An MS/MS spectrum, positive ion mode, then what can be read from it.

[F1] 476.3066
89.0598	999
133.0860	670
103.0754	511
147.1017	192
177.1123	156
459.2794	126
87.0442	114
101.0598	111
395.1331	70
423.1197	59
Tentatively decaethylene glycol, OCCOCCOCCOCCOCCOCCOCCOCCOCCOCCO or a related isomer (C20H42O11, [M+NH4]+). Confidence 0.64. RT 257 s.
Peak formulas, by exact mass: m/z 459.2794 C20H43O11+ (loss of NH3); m/z 177.1123 C8H17O4+; m/z 147.1017 C7H15O3+; m/z 133.0860 C6H13O3+; m/z 103.0754 C5H11O2+; m/z 101.0598 C5H9O2+; m/z 89.0598 C4H9O2+; m/z 87.0442 C4H7O2+
Candidates for C20H42O11 [M+NH4]+, with the chance of each: decaethylene glycol, OCCOCCOCCOCCOCCOCCOCCOCCOCCOCCO, p=32%; COCCOCCOCCOCCOCCOCCOCCOCCOCC(O)CO (in silico), p=7%; COC(COCCOCCOCCOCCOCCOCCOCCOCCO)OC, p=4%; none of these, p=57%

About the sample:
Source given for the study: environmental samples
Instrument: Q Exactive
Study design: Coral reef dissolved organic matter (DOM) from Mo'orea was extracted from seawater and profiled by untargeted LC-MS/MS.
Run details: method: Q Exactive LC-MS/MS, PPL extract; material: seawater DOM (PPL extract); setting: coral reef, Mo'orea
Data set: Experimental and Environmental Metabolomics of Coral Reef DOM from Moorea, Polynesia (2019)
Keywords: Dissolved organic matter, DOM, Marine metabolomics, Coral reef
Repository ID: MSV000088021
